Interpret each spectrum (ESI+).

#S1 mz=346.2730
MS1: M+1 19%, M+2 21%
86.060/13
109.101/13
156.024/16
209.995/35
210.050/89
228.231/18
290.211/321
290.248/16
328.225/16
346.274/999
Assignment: Neutral losses: C4H8 to 290.211. Tentative formulas, best first: C22H36NO2+, score 0.60. The first would be C22H35NO2 as [M+H]+. Under C22H36NO2+: fragment formulas: 290.248 C19H32NO+, 290.211 C18H28NO2+, 109.101 C8H13+, 86.060 C4H8NO+. RT 1.1 min. CE 25.

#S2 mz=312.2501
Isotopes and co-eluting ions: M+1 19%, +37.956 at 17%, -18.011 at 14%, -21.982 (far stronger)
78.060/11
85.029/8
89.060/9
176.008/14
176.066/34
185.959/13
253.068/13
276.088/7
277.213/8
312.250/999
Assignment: Composition C16H35NNaO3+; not identified further. This ion alone may not settle the call. RT 1.1 min. CE 25.

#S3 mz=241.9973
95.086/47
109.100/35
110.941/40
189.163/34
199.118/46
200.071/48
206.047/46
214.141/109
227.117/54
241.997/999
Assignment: Unassigned. RT 1.1 min. CE 25.

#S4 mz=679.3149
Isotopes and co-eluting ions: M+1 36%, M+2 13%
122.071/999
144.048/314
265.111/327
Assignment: Fragments with one fitting formula: 122.071 C6H8N3+. Tentative formulas, best first: C36H47N4O7S+, score 0.08. RT 1.1 min. CE 25.

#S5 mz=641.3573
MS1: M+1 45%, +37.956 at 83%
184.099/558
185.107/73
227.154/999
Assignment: Tentative formulas, best first: C39H49N2O6+, score 0.17. RT 1.2 min. CE 25.

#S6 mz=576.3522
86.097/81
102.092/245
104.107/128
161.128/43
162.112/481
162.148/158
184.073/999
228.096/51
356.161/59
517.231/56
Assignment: Fragments with one fitting formula: 104.107 C5H14NO+, 102.092 C5H12NO+, 86.097 C5H12N+. The spectrum may be mixed. RT 1.2 min. CE 25.

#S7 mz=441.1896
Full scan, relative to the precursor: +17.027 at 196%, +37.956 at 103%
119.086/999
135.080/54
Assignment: Tentative composition C25H29O7+. This ion alone may not settle the call. Estimated probability 0.73. RT 1.2 min. CE 25.
Peak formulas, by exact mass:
  m/z 135.080 C9H11O+
  m/z 119.086 C9H11+

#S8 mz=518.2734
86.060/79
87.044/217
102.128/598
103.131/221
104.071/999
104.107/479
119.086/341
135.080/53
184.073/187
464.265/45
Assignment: Tentative formulas, best first: C28H40NO8+, score 0.76. Under C28H40NO8+: peaks explained: 464.265 C25H38NO7+, 135.080 C9H11O+, 119.086 C9H11+, 87.044 C4H7O2+. The spectrum may be mixed. RT 1.3 min. CE 25.

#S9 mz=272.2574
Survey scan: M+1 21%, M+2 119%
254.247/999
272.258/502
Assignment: Composition C16H34NO2+; not identified further. RT 1.3 min. CE 25.

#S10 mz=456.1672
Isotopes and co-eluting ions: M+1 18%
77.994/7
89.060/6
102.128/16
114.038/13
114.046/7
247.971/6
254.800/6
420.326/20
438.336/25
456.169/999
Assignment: Fragments with one fitting formula: 102.128 C6H16N+, 89.060 C4H9O2+. RT 1.4 min. CE 25.

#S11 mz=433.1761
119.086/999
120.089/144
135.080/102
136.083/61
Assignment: Fragments with one fitting formula: 119.086 C9H11+. Tentative formulas, best first: C25H25N2O5+, score 0.11. The spectrum may be mixed. RT 1.4 min. CE 25.

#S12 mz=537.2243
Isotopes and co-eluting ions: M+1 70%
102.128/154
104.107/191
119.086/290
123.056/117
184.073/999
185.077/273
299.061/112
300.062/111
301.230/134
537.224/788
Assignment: Fragments with one fitting formula: 123.056 C6H7N2O+, 119.086 C9H11+, 104.107 C5H14NO+, 102.128 C6H16N+. RT 1.4 min. CE 25.

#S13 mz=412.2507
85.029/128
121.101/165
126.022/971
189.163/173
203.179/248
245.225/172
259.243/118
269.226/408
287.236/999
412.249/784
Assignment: Tentatively the lipid FA 20:4 amide of taurine (C22H37NO4S, [M+H]+). Estimated probability 0.66. RT 1.5 min. CE 25.
Peak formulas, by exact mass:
  m/z 412.249 C22H38NO4S+ precursor
  m/z 269.226 C20H29+ (C2H9NO4S lost)
  m/z 259.243 C19H31+ (C3H7NO4S lost)
  m/z 203.179 C15H23+
  m/z 126.022 C2H8NO3S+
  m/z 121.101 C9H13+
  m/z 85.029 C4H5O2+

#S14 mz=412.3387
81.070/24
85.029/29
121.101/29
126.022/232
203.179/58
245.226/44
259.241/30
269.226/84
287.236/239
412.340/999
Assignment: Composition C22H47NNaO4+; not identified further. This ion alone may not settle the call. The spectrum may be mixed. RT 1.5 min. CE 25.

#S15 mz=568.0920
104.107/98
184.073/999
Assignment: Fragments with one fitting formula: 104.107 C5H14NO+. Tentative formulas, best first: C15H28N3O16P2+, score 0.18. The spectrum may be mixed. RT 1.6 min. CE 25.

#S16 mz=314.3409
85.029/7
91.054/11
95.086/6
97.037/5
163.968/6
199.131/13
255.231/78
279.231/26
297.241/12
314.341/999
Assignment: Fragments with one fitting formula: 95.086 C7H11+, 91.054 C7H7+, 85.029 C4H5O2+. RT 1.6 min. CE 25.

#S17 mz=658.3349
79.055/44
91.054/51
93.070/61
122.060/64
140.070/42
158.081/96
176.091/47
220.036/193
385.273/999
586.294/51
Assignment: Fragments with one fitting formula: 122.060 C7H8NO+, 93.070 C7H9+, 91.054 C7H7+. Tentative formulas, best first: C32H53NO11P+, score 0.11. RT 1.6 min. CE 25.

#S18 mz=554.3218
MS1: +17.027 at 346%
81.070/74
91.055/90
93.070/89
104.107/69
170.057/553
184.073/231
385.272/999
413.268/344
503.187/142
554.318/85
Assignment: Fragments with one fitting formula: 104.107 C5H14NO+, 93.070 C7H9+, 91.055 C7H7+, 81.070 C6H9+. Tentative formulas, best first: C29H49NO7P+, score 0.28; C31H44N3O6+, score 0.08. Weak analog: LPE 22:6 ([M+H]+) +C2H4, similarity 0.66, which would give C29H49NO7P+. RT 1.6 min. CE 25.

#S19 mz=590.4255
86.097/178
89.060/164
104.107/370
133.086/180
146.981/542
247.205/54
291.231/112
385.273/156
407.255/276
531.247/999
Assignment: Tentative composition C31H60NO9+. Much of the strong signal is not assigned to this ion. The spectrum may be mixed. RT 1.8 min. CE 25.

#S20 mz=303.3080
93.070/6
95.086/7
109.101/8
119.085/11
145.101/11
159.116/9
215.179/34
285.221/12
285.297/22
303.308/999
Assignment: Tentative composition C18H40NO2+. The selected precursor is its M+1 isotope peak. RT 1.8 min. CE 25.

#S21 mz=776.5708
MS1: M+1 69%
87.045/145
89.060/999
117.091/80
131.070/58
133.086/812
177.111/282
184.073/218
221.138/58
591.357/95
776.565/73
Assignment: Tentative composition C38H82NO14+. Likely class: Organooxygen compounds. Estimated probability 0.50. RT 1.8 min. CE 25.
Structure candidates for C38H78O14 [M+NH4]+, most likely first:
  CCCCCCCCCCCCOCCOCCOCCOCCOCCOCCOCCOCCOCCOCCOCCOCCOCCO 0.42
  none of these 0.58
Peak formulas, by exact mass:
  m/z 221.138 C10H21O5+
  m/z 184.073 C9H12O4+•
  m/z 133.086 C6H13O3+
  m/z 131.070 C6H11O3+
  m/z 117.091 C6H13O2+
  m/z 89.060 C4H9O2+
  m/z 87.045 C4H7O2+

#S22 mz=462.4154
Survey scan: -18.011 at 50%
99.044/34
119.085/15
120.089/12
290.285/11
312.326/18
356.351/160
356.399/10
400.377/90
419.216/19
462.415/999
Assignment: Tentative composition C26H56NO5+. This ion alone may not settle the call. RT 1.9 min. CE 25.

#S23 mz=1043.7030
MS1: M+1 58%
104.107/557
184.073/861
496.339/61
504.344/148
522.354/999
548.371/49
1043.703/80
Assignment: Composition C52H105N2O14P2+; not identified further. Likely class: Glycerophospholipids. Estimated probability 0.99. RT 2.1 min. CE 25.
Peak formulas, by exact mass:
  m/z 1043.703 C52H105N2O14P2+ precursor
  m/z 504.344 C26H51NO6P+
  m/z 184.073 C5H15NO4P+
  m/z 104.107 C5H14NO+

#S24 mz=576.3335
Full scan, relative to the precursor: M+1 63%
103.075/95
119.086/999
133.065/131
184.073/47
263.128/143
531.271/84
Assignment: Fragments with one fitting formula: 119.086 C9H11+, 103.075 C5H11O2+. Tentative formulas, best first: C32H50NO6S+, score 0.21. RT 2.2 min. CE 25.

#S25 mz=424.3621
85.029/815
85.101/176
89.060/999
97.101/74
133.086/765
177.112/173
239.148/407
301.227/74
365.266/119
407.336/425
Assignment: [M+NH4]+ of C22H46O6; probably Laureth-5, CCCCCCCCCCCCOCCOCCOCCOCCOCCO or a near isomer. Estimated probability 0.79. RT 2.2 min. CE 25.
Structure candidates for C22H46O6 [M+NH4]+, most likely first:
  Laureth-5, CCCCCCCCCCCCOCCOCCOCCOCCOCCO 0.79
  none of these 0.21
Peak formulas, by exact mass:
  m/z 407.336 C22H47O6+ (NH3 lost)
  m/z 239.148 C10H23O6+ (C12H27N lost)
  m/z 97.101 C7H13+
  m/z 85.101 C6H13+
  m/z 85.029 C4H5O2+

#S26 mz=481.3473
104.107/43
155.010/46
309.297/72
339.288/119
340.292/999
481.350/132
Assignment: Composition C24H51NO6P+; not identified further. The selected precursor is its M+1 isotope peak. The spectrum may be mixed. RT 2.2 min. CE 25.

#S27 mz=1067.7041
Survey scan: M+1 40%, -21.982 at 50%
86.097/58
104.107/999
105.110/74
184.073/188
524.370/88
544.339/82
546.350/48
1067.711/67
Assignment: Fragments with one fitting formula: 104.107 C5H14NO+, 86.097 C5H12N+. RT 2.7 min. CE 25.

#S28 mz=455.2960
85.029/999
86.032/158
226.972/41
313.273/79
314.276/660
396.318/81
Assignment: Composition C21H45NO7P+; not identified further. The selected precursor is its M+1 isotope peak. Estimated probability 0.98. RT 2.8 min. CE 25.

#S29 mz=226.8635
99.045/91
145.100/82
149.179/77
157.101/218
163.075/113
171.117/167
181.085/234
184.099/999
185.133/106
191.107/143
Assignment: No annotation. RT 2.9 min. CE 25.

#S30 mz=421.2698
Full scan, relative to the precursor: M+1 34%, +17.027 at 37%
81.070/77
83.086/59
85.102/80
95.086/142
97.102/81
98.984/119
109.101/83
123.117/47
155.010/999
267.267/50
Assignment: Tentative composition C21H42O6P+. Estimated probability 0.74. RT 3.0 min. CE 25.
Structure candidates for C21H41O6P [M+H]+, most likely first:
  CPA(18:0/0:0), CCCCCCCCCCCCCCCCCC(=O)OCC1COP(=O)(O)O1 0.41
  none of these 0.59
Peak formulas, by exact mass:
  m/z 155.010 C3H8O5P+
  m/z 123.117 C9H15+
  m/z 109.101 C8H13+
  m/z 98.984 H4O4P+
  m/z 97.102 C7H13+
  m/z 95.086 C7H11+
  m/z 85.102 C6H13+
  m/z 83.086 C6H11+
  m/z 81.070 C6H9+

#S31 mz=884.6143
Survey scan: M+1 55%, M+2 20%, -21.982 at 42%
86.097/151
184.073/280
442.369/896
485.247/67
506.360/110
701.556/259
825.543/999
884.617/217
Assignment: Neutral losses: C3H9N to 825.543. Fragments with one fitting formula: 86.097 C5H12N+. RT 3.0 min. CE 25.

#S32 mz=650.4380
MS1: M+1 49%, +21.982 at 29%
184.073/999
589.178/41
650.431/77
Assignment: Tentatively the lipid PC 25:1;O (C33H65NO9P, [M]+). Estimated probability 0.67. RT 3.1 min. CE 25.
Peak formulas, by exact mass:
  m/z 184.073 C5H15NO4P+

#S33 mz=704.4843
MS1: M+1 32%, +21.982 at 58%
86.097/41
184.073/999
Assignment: Tentative formulas, best first: C37H71NO9P+, score 0.74. The first would be C37H70NO9P as [M+H]+. Under C37H71NO9P+: fragment formulas: 184.073 C5H15NO4P+, 86.097 C5H12N+. RT 3.2 min. CE 25.

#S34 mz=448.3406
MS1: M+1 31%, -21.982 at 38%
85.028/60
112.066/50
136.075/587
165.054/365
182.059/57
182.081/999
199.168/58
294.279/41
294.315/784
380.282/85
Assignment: Tentative composition C25H47NNaO4+. This ion alone may not settle the call. Estimated probability 0.73. RT 3.3 min. CE 25.
Peak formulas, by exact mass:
  m/z 294.279 C19H36NO+ (C6H11NaO3 lost)
  m/z 182.081 C9H12NO3+
  m/z 165.054 C9H9O3+
  m/z 136.075 C8H10NO+
  m/z 85.028 C4H5O2+

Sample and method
Instrument: Thermo Q Exactive Plus Orbitrap
Method: positive mode, reversed phase C18
Run type: pooled QC
Run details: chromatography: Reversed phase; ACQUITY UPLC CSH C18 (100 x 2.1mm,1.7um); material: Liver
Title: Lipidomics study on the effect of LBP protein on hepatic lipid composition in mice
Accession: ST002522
